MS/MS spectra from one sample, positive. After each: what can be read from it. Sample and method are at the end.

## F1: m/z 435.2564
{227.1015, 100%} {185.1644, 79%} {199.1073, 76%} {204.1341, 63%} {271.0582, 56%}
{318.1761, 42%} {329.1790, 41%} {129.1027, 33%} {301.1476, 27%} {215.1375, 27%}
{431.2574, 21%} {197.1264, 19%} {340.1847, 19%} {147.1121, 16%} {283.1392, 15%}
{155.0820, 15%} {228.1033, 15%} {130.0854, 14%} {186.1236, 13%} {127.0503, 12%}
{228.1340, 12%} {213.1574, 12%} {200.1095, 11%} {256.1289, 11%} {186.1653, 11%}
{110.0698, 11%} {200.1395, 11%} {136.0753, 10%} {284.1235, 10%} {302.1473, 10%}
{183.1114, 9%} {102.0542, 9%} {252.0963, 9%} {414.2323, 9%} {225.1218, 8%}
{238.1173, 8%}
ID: Low-mass fragments fit 147.1121 C6H15N2O2+, 102.0542 C4H8NO2+. Formula: undetermined. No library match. Observed at 3.3 min.

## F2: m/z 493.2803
{493.2802, 100%}(precursor) {265.0854, 85%}(C17H13O3+) {155.1171, 26%}(C8H15N2O+) {251.0693, 26%}(C16H11O3+) {229.2018, 23%}(C11H25N4O+)
{464.2534, 13%}(C27H34N3O4+ (loss of CH3N)) {266.0891, 12%} {450.2369, 8%}(C26H32N3O4+ (loss of C2H5N)) {214.1906, 7%}(C11H24N3O+) {119.0486, 7%}(C8H7O+)
{476.2556, 7%}(C28H34N3O4+ (loss of NH3)) {322.1420, 6%}(C20H20NO3+) {120.0570, 6%} {252.0744, 5%} {212.1750, 5%}(C11H22N3O+)
{465.2548, 5%} {129.1379, 4%}(C7H17N2+) {419.1945, 4%}(C25H27N2O4+ (loss of C3H10N2)) {112.1114, 4%}(C7H14N+)
ID: [M+H]+ of C28H36N4O4; a weak lead is O=C1C2c3cc(ccc3OC2c2ccc(O)cc2)C2CC(O)=NCCCN1CCCCNCCCN2 or something close to it. Observed at 3.3 min.
Chance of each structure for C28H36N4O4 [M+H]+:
O=C1C2c3cc(ccc3OC2c2ccc(O)cc2)C2CC(O)=NCCCN1CCCCNCCCN2 0.35
O=C1CC2NCCCNCCCCN(CCCN1)C(=O)C=Cc1ccc(O)c(c1)Oc1ccc2cc1 0.12
O=C1CC2NCCCNCCCCN(CCCN1)C(=O)C1c3c(cccc32)OC1c1ccc(O)cc1 0.11
O=C1CC2NCCCCNCCCN(CCCN1)C(=O)C1c3cc2ccc3OC1c1ccc(O)cc1 0.06
something else 0.36

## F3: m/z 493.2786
{493.2798, 100%}(precursor) {265.0856, 68%}(C17H13O3+) {155.1179, 27%}(C8H15N2O+) {251.0691, 26%}(C16H11O3+) {266.0869, 23%}
{229.2023, 18%}(C11H25N4O+) {464.2533, 12%}(C27H34N3O4+ (loss of CH3N)) {129.1016, 11%} {120.0580, 10%} {450.2352, 9%}(C26H32N3O4+ (loss of C2H5N))
{119.0484, 9%}(C8H7O+) {419.1932, 8%}(C25H27N2O4+ (loss of C3H10N2)) {476.2503, 8%}(C28H34N3O4+ (loss of NH3)) {136.0737, 8%}(C6H8N4+•) {322.1421, 8%}(C20H20NO3+)
{120.0777, 8%} {129.1371, 7%}(C7H17N2+) {169.1352, 6%} {212.1738, 6%}(C11H22N3O+) {253.0833, 6%}
{110.0698, 6%}(C5H8N3+) {214.1907, 6%}(C11H24N3O+) {172.1423, 6%} {100.0770, 5%} {227.1027, 5%}(C10H15N2O4+)
{159.0737, 5%} {147.1095, 5%} {267.0921, 4%} {252.0709, 4%} {366.1662, 4%}
{141.1041, 4%} {156.0786, 4%} {199.1070, 4%}(C9H15N2O3+) {158.0919, 4%}(C6H12N3O2+) {167.1179, 4%}(C9H15N2O+)
{215.1387, 4%}(C10H19N2O3+)
ID: [M+H]+ of C28H36N4O4; a weak lead is O=C1C2c3cc(ccc3OC2c2ccc(O)cc2)C2CC(O)=NCCCN1CCCCNCCCN2 or something close to it. Observed at 3.2 min.
Chance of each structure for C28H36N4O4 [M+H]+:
O=C1C2c3cc(ccc3OC2c2ccc(O)cc2)C2CC(O)=NCCCN1CCCCNCCCN2 0.35
O=C1CC2NCCCNCCCCN(CCCN1)C(=O)C=Cc1ccc(O)c(c1)Oc1ccc2cc1 0.12
O=C1CC2NCCCNCCCCN(CCCN1)C(=O)C1c3c(cccc32)OC1c1ccc(O)cc1 0.11
O=C1CC2NCCCCNCCCN(CCCN1)C(=O)C1c3cc2ccc3OC1c1ccc(O)cc1 0.06
something else 0.36

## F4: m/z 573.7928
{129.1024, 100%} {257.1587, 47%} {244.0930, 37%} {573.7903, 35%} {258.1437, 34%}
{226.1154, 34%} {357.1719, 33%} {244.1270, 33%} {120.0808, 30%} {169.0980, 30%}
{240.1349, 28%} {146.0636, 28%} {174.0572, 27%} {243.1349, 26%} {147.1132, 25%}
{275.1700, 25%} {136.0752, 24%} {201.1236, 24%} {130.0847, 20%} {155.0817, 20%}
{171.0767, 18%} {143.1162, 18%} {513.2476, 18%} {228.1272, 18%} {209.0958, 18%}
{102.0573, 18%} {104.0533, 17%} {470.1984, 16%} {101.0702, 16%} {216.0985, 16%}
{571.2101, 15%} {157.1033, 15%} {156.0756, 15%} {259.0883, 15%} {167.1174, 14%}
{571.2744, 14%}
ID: Low-mass fragments fit 156.0756 C6H10N3O2+, 120.0808 C8H10N+, 101.0702 C4H9N2O+. Formula: undetermined. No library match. Observed at 3.2 min.

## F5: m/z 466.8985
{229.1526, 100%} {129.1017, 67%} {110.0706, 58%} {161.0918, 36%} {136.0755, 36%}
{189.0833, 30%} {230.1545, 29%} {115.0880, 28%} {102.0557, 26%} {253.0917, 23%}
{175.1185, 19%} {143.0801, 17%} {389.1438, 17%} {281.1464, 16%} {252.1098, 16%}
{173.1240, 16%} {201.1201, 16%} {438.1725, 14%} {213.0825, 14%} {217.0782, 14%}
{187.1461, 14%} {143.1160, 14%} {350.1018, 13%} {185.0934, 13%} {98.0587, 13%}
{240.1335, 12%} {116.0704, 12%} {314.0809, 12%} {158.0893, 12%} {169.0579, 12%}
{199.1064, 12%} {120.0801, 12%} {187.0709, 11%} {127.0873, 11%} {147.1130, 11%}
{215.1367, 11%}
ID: Low-mass fragments fit 120.0801 C8H10N+, 116.0704 C5H10NO2+. Formula: undetermined. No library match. Observed at 3.0 min.

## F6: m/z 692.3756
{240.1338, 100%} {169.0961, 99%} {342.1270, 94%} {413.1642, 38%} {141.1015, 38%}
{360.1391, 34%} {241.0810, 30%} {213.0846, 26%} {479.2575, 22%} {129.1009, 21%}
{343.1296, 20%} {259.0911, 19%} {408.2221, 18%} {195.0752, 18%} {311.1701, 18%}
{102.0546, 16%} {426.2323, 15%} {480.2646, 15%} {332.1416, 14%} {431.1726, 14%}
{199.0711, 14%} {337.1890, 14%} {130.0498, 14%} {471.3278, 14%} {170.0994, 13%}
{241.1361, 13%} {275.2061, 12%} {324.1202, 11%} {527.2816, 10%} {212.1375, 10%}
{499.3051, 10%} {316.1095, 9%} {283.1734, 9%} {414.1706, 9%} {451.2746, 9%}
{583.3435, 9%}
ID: Low-mass fragments fit 130.0498 C5H8NO3+, 102.0546 C4H8NO2+. Formula: undetermined. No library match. Observed at 3.0 min.

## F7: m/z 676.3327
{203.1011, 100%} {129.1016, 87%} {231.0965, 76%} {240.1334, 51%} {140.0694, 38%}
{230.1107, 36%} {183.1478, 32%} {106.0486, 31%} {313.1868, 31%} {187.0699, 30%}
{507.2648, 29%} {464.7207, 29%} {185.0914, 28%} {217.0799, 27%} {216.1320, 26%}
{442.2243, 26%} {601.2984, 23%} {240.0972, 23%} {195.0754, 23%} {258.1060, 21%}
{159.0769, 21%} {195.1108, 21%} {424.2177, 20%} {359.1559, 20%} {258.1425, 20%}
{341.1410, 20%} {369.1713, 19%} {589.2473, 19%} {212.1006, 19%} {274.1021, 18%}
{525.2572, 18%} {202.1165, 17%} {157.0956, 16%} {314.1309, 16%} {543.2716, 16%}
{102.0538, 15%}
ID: Losses from the precursor: C2H5NO2 to 601.2984. Low-mass fragments fit 106.0486 C3H8NO3+, 102.0538 C4H8NO2+. Formula: undetermined. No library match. Observed at 3.1 min.

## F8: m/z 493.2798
{493.2798, 100%}(precursor) {265.0851, 67%}(C17H13O3+) {155.1171, 24%}(C8H15N2O+) {251.0691, 19%}(C16H11O3+) {229.2015, 18%}(C11H25N4O+)
{464.2522, 12%}(C27H34N3O4+ (loss of CH3N)) {266.0887, 11%} {119.0498, 7%}(C8H7O+) {476.2505, 7%}(C28H34N3O4+ (loss of NH3)) {322.1422, 7%}(C20H20NO3+)
{214.1902, 6%}(C11H24N3O+) {120.0562, 6%} {419.1963, 5%}(C25H27N2O4+ (loss of C3H10N2)) {450.2353, 5%}(C26H32N3O4+ (loss of C2H5N)) {129.1389, 4%}(C7H17N2+)
{212.1745, 4%}(C11H22N3O+) {112.1112, 4%}(C7H14N+) {252.0737, 4%} {465.2567, 4%} {98.0956, 3%}(C6H12N+)
{253.0834, 3%} {348.1553, 3%} {169.1338, 3%}(C9H17N2O+)
ID: [M+H]+ of C28H36N4O4; a weak lead is O=C1C2c3cc(ccc3OC2c2ccc(O)cc2)C2CC(O)=NCCCN1CCCCNCCCN2 or something close to it. Observed at 3.3 min.
Chance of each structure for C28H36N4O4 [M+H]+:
O=C1C2c3cc(ccc3OC2c2ccc(O)cc2)C2CC(O)=NCCCN1CCCCNCCCN2 0.35
O=C1CC2NCCCNCCCCN(CCCN1)C(=O)C=Cc1ccc(O)c(c1)Oc1ccc2cc1 0.12
O=C1CC2NCCCNCCCCN(CCCN1)C(=O)C1c3c(cccc32)OC1c1ccc(O)cc1 0.11
O=C1CC2NCCCCNCCCN(CCCN1)C(=O)C1c3cc2ccc3OC1c1ccc(O)cc1 0.06
something else 0.36

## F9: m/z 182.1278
{124.0503, 100%}(C5H6N3O+ (loss of C4H10)) {139.0736, 82%}(C6H9N3O+•) {140.0775, 26%} {182.1257, 23%} {153.0875, 15%}
{125.0537, 11%} {126.0680, 11%} {97.9728, 9%} {138.0674, 9%} {147.9859, 7%}
{94.0799, 7%} {124.0884, 6%} {152.0844, 6%} {113.8447, 6%} {98.0689, 6%}
{117.0587, 6%} {141.9565, 5%} {127.0662, 5%} {82.0912, 5%} {121.1003, 5%}
{123.0419, 5%} {126.9894, 5%} {167.1174, 5%} {120.0644, 5%} {115.9996, 5%}
{159.0813, 5%} {98.9638, 5%} {140.1100, 5%} {154.0882, 5%} {120.0791, 5%}
{148.1022, 5%} {96.0436, 5%}(C5H6NO+ (loss of C4H10N2)) {97.9960, 5%} {104.0484, 5%}(C7H6N+ (loss of C2H10N2O)) {112.1185, 5%}
{126.9669, 5%}
ID: Best ion formula, uncertain: C9H16N3O+. The call may need more than this one scan. Observed at 3.1 min.

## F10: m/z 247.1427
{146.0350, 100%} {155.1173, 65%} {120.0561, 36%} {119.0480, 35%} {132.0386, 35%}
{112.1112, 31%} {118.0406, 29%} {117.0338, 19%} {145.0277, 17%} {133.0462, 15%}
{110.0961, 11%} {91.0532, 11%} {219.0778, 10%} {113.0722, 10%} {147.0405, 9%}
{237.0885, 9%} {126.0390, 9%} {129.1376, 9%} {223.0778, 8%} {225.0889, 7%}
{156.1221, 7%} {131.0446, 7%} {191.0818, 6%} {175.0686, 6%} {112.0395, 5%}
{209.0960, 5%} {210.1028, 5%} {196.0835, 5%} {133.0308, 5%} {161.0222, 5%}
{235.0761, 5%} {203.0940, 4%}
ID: Ranked ion formulas (unconfirmed): C14H19N2O2+ (score 0.69, explains 66%). Under C14H19N2O2+: assigned ions: 191.0818 C10H11N2O2+, 155.1173 C8H15N2O+, 145.0277 C9H5O2+, 119.0480 C8H7O+, 117.0338 C8H5O+, 112.1112 C7H14N+, 112.0395 C5H6NO2+, 110.0961 C7H12N+, 91.0532 C7H7+. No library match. Observed at 3.3 min.

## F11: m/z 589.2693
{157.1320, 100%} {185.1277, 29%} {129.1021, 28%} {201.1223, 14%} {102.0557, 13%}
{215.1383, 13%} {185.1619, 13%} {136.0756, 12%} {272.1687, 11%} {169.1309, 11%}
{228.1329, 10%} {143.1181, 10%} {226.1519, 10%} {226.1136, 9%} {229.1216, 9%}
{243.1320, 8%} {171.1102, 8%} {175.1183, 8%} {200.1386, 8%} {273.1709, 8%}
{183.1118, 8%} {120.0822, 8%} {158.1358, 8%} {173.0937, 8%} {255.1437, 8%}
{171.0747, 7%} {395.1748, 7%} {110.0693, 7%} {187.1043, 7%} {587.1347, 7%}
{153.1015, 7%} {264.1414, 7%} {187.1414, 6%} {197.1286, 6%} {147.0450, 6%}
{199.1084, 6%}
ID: Low-mass fragments fit 143.1181 C7H15N2O+, 136.0756 C8H10NO+, 102.0557 C4H8NO2+. Formula: undetermined. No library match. Observed at 3.4 min.

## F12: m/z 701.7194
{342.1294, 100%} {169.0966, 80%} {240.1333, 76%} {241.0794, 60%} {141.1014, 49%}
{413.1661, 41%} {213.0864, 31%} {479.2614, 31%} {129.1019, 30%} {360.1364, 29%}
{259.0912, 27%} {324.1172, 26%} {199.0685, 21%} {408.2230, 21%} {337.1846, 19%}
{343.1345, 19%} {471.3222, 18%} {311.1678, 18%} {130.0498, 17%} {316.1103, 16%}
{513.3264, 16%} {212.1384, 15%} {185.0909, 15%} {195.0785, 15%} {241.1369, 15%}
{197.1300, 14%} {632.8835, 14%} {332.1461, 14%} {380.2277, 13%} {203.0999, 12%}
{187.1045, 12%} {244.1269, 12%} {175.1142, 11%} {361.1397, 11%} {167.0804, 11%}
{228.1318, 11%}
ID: Low-mass fragments fit 130.0498 C5H8NO3+. Formula: undetermined. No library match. Observed at 3.1 min.

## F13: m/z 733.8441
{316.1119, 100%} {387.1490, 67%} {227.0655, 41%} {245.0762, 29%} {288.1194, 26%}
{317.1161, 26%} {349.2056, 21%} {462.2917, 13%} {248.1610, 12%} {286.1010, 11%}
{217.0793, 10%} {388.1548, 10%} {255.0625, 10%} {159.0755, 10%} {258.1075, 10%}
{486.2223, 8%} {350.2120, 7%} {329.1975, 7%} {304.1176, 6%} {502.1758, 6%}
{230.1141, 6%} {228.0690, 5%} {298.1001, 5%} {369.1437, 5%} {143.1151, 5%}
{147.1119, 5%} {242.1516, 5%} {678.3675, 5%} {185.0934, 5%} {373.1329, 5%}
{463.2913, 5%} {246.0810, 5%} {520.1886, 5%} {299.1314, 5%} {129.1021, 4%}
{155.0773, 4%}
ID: Low-mass fragments fit 159.0755 C6H11N2O3+, 147.1119 C6H15N2O2+. Formula: undetermined. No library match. Observed at 3.4 min.

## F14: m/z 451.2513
{129.1021, 100%} {136.0748, 85%}(C8H10NO+) {243.0634, 72%}(C14H11O4+) {237.1222, 62%}(C12H17N2O3+) {271.0574, 44%}
{120.0796, 42%}(C8H10N+) {192.1002, 39%} {110.0699, 34%}(C5H8N3+) {147.1117, 32%}(C6H15N2O2+) {175.1167, 31%}
{201.1198, 30%} {137.0769, 27%} {235.1414, 27%} {149.0222, 25%}(C8H5O3+) {173.1288, 25%}(C8H17N2O2+)
{187.1391, 25%} {102.0550, 24%}(C4H8NO2+) {244.0691, 23%} {215.0708, 23%}(C13H11O3+) {245.0803, 22%}
{215.1053, 21%}(C14H15O2+) {159.0786, 20%}(C9H9N3+•) {139.0829, 20%} {157.1393, 20%} {159.0921, 20%}(C10H11N2+)
{251.1427, 19%} {130.0864, 18%}(C6H12NO2+) {344.1492, 18%}(C19H22NO5+) {252.1322, 17%}(C12H18N3O3+) {116.0724, 17%}
{235.1062, 17%}(C12H15N2O3+) {227.0658, 16%}(C9H11N2O5+) {240.1318, 16%}(C11H18N3O3+) {223.1052, 16%} {225.1241, 16%}(C11H17N2O3+)
{244.1642, 16%}(C11H22N3O3+)
ID: Best ion formula, uncertain: C22H35N4O6+. The call may need more than this one scan. Observed at 3.0 min.

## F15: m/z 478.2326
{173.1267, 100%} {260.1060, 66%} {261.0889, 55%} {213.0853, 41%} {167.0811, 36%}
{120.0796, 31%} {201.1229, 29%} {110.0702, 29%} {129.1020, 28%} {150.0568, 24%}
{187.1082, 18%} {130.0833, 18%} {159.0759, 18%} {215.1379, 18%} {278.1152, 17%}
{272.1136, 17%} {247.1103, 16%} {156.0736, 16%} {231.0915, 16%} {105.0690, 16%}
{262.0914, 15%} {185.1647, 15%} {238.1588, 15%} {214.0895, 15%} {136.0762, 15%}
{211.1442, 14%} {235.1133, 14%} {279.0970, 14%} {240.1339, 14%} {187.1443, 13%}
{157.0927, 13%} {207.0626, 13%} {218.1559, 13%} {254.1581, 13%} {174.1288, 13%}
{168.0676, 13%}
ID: Low-mass fragments fit 136.0762 C8H10NO+, 105.0690 C8H9+. Ranked ion formulas (unconfirmed): C27H32N3O5+ (score 0.27, explains 88%). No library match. Observed at 3.0 min.

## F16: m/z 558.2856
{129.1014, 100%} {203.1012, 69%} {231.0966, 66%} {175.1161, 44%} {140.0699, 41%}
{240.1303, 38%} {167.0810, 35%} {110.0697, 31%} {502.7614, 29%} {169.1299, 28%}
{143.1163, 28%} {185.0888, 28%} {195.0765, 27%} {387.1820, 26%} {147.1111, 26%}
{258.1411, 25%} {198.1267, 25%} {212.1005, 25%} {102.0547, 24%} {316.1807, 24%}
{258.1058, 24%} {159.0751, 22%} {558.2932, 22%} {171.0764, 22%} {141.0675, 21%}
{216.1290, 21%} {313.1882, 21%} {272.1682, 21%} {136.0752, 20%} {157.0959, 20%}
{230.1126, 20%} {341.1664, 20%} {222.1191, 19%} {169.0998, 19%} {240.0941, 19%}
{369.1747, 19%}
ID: Low-mass fragments fit 147.1111 C6H15N2O2+, 102.0547 C4H8NO2+. Formula: undetermined. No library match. Observed at 3.0 min.

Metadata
Instrument: maXis
Study design: Control mouse dataset with aqueous (A) and organic (B) extraction fractions of numbered samples, plus chow, stool, control and QC samples. Runs are triplicate injections of each sample.
Preparation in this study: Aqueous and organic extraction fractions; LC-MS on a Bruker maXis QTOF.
This injection: run type: pooled QC
Study: Mouse dataset
